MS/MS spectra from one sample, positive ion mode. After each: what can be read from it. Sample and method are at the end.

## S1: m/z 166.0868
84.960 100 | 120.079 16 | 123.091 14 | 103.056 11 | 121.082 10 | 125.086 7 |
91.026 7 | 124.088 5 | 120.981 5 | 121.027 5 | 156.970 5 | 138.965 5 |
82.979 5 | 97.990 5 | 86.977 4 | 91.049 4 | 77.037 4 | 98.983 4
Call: The ion is C9H12NO2+. This scan alone may not settle the call. Some main peaks are unassigned, so the spectrum may be mixed. Eluted at 252 s.

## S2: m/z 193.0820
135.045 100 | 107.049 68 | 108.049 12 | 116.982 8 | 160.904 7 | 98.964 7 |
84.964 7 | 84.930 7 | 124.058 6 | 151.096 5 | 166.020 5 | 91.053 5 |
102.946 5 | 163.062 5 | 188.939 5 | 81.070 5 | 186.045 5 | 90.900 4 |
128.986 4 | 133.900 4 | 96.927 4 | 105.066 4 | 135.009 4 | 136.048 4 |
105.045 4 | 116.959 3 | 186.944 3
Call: No formula scored well. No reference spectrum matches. Eluted at 165 s.

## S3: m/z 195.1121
135.043 100 "C8H7O2+ loss of C2H8N2" | 107.050 49 "C7H7O+ loss of C3H8N2O" | 136.044 19 | 84.959 17 | 108.051 13 | 98.989 10 |
151.024 10 | 170.050 10 | 96.995 9 | 154.072 9 | 135.091 8 "C8H11N2+ loss of C2H4O2" | 141.101 7 |
113.907 4
Call: The ion is C10H15N2O2+. This scan alone may not settle the call. Eluted at 266 s.
Structure candidates for C10H14N2O2 [M+H]+, most likely first: 2-aminoethyl 4-(aminomethyl)benzoate, NCCOC(=O)c1ccc(CN)cc1: 5% | N-(2-aminoethyl)-2-(4-hydroxyphenyl)acetamide, NCCNC(=O)Cc1ccc(O)cc1: 3% | 4-[(2-aminoethylamino)methyl]benzoic acid, NCCNCc1ccc(C(=O)O)cc1: 3% | other: 89%

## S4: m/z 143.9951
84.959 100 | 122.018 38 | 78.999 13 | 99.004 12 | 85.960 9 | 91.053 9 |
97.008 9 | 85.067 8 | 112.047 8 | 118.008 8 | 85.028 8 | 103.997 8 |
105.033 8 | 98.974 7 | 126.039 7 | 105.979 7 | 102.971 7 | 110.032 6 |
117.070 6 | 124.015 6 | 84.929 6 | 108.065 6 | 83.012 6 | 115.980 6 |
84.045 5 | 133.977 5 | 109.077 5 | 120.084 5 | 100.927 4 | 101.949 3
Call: Small ions: 83.012 C4H3O2+. No formula scored well. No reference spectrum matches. Eluted at 161 s.

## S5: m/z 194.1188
135.044 100 "C8H7O2+ loss of C3H9N" | 107.050 73 "C7H7O+ loss of C4H9NO" | 136.044 17 | 108.052 10 | 102.946 7 | 140.961 7 |
192.149 7 | 144.996 6 | 127.029 6 | 171.961 6 | 141.135 6 | 194.118 5 "C11H16NO2+ precursor" |
115.995 5 | 147.034 5 | 110.029 5 | 114.965 5 | 136.908 5 | 151.919 5 |
84.959 5 | 98.056 4 | 150.913 4
Call: Ion formula probably C11H16NO2+. This scan alone may not settle the call. Eluted at 210 s.
Structure candidates for C11H16NO2 [M]+, most likely first: (4-carboxyphenyl)methyl-trimethylazanium, C[N+](C)(C)Cc1ccc(C(=O)O)cc1: 10% | other: 90%

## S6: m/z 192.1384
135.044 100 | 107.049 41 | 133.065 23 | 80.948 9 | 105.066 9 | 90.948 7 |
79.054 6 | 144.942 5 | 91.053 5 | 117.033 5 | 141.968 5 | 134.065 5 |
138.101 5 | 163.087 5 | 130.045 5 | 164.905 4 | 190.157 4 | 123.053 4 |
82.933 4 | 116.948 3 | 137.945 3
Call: The ion is C12H18NO+. This scan alone may not settle the call. Some main peaks are unassigned, so the spectrum may be mixed. Eluted at 139 s.

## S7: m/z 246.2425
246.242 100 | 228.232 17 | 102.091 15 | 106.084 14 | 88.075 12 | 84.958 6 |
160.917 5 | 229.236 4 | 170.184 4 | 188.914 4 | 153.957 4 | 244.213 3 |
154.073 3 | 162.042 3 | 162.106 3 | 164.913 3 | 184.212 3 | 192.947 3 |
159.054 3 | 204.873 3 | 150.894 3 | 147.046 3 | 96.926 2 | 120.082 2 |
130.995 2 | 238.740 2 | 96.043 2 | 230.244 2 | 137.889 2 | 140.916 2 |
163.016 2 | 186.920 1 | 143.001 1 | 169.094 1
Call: The ion is C14H32NO2+. Eluted at 218 s.

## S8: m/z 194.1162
135.044 100 "C8H7O2+ loss of C3H9N" | 107.049 85 "C7H7O+ loss of C4H9NO" | 136.048 27 | 108.053 12 | 84.961 10 | 120.997 9 |
105.074 8 | 137.976 8 | 103.981 8 | 136.100 8 | 155.973 7 | 143.002 7 |
140.951 7 | 188.971 6 | 96.951 6 | 78.042 6 | 79.053 6 "C6H7+" | 151.972 6 |
169.037 6 | 90.017 5 | 109.071 5 | 154.935 5 | 170.855 5 | 173.985 5 |
167.023 5 | 86.941 5 | 104.991 5 | 125.963 4
Call: Ion formula probably C11H16NO2+. This scan alone may not settle the call. Eluted at 196 s.

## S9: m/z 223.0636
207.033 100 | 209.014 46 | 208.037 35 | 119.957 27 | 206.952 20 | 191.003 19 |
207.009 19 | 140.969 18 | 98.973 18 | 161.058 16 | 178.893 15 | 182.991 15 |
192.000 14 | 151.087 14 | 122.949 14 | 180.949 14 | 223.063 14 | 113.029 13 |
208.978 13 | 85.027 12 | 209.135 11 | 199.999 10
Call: Ion formula probably C9H19S3+. This scan alone may not settle the call. Some main peaks are unassigned, so the spectrum may be mixed. Eluted at 270 s.

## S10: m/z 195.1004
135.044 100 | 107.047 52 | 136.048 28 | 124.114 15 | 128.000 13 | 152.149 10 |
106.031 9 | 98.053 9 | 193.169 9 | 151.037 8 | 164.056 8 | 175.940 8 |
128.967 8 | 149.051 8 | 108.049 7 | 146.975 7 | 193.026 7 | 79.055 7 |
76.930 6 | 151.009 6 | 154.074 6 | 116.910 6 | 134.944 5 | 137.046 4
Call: The ion is C11H15O3+. This scan alone may not settle the call. Eluted at 150 s.

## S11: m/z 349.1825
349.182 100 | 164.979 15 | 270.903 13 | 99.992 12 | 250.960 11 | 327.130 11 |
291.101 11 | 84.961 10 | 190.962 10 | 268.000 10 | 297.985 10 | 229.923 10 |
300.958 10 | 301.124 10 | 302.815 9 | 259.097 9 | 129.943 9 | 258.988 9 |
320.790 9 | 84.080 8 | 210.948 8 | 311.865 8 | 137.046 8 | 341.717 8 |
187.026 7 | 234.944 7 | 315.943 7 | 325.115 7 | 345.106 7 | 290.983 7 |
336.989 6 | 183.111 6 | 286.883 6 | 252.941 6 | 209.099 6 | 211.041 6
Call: Ion formula probably C18H23F2N4O+. This scan alone may not settle the call. Some main peaks are unassigned, so the spectrum may be mixed. Eluted at 147 s.

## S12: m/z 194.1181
107.049 100 "C7H7O+ loss of C4H9NO" | 135.044 80 "C8H7O2+ loss of C3H9N" | 194.116 16 "C11H16NO2+ precursor" | 136.045 10 | 108.051 8 | 98.062 7 |
131.001 7 | 91.052 6 | 108.992 6 | 153.058 5 | 86.060 5 "C4H8NO+" | 109.088 5 |
150.072 5 | 170.908 5 | 173.055 5 | 189.973 5 | 134.919 5 | 138.000 5 |
162.925 5 | 154.071 4 | 102.970 4 | 116.963 4 | 90.976 4 | 135.015 4 |
81.068 4 | 120.083 3 | 152.022 3
Call: The ion is C11H16NO2+. This scan alone may not settle the call. Eluted at 269 s.
Structure candidates, most likely first: (4-carboxyphenyl)methyl-trimethylazanium, C[N+](C)(C)Cc1ccc(C(=O)O)cc1 as [M]+: 13% | 2-phenyl-2-(trimethylazaniumyl)acetate, C[N+](C)(C)C(C(=O)[O-])c1ccccc1 as [M+H]+: 3% | C[N+](C)(C)CC(=O)c1ccc(O)cc1 as [M]+ (in silico): 3% | other: 81%

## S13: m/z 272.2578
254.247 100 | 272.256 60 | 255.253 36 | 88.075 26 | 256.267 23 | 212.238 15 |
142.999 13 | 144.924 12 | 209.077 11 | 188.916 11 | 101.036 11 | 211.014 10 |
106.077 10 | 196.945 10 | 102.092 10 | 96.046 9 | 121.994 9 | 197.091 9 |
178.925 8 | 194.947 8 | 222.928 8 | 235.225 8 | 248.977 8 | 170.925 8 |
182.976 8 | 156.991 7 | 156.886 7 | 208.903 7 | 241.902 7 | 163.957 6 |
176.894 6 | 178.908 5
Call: Neutral losses: H2O to 254.247, C2H4O2 to 212.238. Small ions: 102.092 C5H12NO+, 88.075 C4H10NO+. No formula scored well. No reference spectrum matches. Eluted at 271 s.

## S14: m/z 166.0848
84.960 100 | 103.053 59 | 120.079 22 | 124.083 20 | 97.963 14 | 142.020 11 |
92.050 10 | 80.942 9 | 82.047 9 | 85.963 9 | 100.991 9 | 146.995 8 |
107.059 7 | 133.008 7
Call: Neutral losses: CH2O2 to 120.079. Small ions: 103.053 C8H7+, 92.050 C6H6N+. No formula scored well. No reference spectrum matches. Eluted at 263 s.

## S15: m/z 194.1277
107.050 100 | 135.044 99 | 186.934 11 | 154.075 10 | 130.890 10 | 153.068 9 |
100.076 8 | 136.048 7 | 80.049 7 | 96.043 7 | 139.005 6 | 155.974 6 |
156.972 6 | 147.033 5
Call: Ion formula probably C10H16N3O+. This spectrum alone may not be enough to confirm it. Some main peaks are unassigned, so the spectrum may be mixed. Eluted at 245 s.

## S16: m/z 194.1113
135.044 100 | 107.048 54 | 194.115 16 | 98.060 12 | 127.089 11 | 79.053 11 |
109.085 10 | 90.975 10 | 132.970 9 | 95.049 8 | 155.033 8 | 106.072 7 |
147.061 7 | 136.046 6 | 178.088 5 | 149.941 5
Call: No formula scored well. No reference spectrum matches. Eluted at 212 s.

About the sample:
Mass spectrometer: maXis
Study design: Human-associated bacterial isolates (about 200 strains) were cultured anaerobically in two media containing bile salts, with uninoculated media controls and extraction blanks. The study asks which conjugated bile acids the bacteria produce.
Sample: run type: pooled QC; method: polar C18 reverse phase, positive ESI, maXis Q-ToF
Title: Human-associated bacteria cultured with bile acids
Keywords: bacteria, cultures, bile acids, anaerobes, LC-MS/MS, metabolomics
